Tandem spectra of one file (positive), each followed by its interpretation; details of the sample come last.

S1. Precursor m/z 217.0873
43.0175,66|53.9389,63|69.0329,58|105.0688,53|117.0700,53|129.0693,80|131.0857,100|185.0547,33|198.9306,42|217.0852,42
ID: Ion formula C13H13O3+; adduct and structure open. Confidence 0.92. Eluted at 349 s.
Ranked candidates for C13H12O3 [M+H]+: 3-ethenyl-6-methoxy-4-methylchromen-2-one, C=Cc1c(C)c2cc(OC)ccc2oc1=O (16%); something else (84%)
Fragment ions: 217.0852 C13H13O3+ (precursor); 129.0693 C10H9+ loss of C3H4O3; 117.0700 C9H9+; 105.0688 C8H9+; 69.0329 C4H5O+; 43.0175 C2H3O+

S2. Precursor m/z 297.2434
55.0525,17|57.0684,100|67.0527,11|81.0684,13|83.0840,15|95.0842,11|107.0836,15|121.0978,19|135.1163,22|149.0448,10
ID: Ion formula C18H33O3+; adduct and structure open. Eluted at 350 s.

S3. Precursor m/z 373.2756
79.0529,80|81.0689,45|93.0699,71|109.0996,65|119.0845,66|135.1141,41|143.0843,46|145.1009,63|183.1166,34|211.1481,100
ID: Ion formula C24H37O3+; adduct and structure open. Confidence 0.99. Eluted at 347 s.
Fragment ions: 183.1166 C14H15+; 145.1009 C11H13+; 143.0843 C11H11+; 119.0845 C9H11+; 109.0996 C8H13+; 93.0699 C7H9+; 81.0689 C6H9+; 79.0529 C6H7+

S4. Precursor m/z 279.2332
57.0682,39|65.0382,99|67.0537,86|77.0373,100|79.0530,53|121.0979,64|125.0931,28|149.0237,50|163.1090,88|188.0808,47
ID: C18H31O2+; most likely C18H30O2 as [M+H]+. No structure assigned. Some main peaks are unassigned, so the spectrum may be mixed. Eluted at 349 s.

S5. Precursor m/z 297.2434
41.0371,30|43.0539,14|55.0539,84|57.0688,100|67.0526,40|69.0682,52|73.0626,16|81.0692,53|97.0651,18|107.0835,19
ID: Ion formula C18H33O3+; adduct and structure open. A better scan would help confirm this. Confidence 0.98. Eluted at 351 s.
Fragment ions: 97.0651 C6H9O+; 81.0692 C6H9+; 57.0688 C4H9+; 55.0539 C4H7+; 43.0539 C3H7+

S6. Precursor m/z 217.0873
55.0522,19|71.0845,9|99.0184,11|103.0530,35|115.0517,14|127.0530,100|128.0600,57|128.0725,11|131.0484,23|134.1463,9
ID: C13H13O3+; most likely C13H12O3 as [M+H]+. No structure assigned. Confidence 0.88. Eluted at 349 s.
Ranked candidates for C13H12O3 [M+H]+: 2-(naphthalen-2-yloxy)propanoic acid, CC(Oc1ccc2ccccc2c1)C(=O)O (19%); 6-(2-Methoxyvinyl)-7-methyl-2H-1-benzopyran-2-one, COC=Cc1cc2ccc(=O)oc2cc1C (3%); something else (78%)
Fragment ions: 131.0484 C9H7O+ loss of C4H6O2; 127.0530 C10H7+ loss of C3H6O3; 103.0530 C8H7+

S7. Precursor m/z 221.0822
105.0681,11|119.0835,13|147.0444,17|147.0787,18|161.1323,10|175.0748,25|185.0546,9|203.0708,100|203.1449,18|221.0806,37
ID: C12H13O4+; most likely C12H12O4 as [M+H]+. No structure assigned. Eluted at 349 s.

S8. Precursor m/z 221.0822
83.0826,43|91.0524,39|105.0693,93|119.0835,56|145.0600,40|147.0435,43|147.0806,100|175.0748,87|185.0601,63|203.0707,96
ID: Ion formula C12H13O4+; adduct and structure open. Eluted at 350 s.

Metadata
Source: Aspergillus parvulus
Instrument: 6545 Q-TOF LC/MS
Study design: Screening of filamentous fungi for production of quinones (toluquinone, terreic acid, anthraquinones) on several agar and liquid media. Extracts of colonies, agar or supernatant were analysed by UHPLC-DAD-QTOF MS to see which strains and media yield the quinones.
Sample: medium: malt extract autolysate agar; strain: IBT 22039; setting: agar plate screening
Dataset: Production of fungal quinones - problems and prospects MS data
